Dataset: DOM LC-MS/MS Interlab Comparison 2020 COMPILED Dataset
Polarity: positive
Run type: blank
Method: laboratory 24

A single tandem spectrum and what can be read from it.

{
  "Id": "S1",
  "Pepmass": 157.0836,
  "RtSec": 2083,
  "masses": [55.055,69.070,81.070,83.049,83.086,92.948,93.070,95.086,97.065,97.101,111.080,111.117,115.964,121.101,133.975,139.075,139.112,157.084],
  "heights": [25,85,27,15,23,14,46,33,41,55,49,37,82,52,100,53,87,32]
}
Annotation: Tentative composition C6H14NaO3+. A better scan would help confirm this. Some main peaks are unassigned, so the spectrum may be mixed.
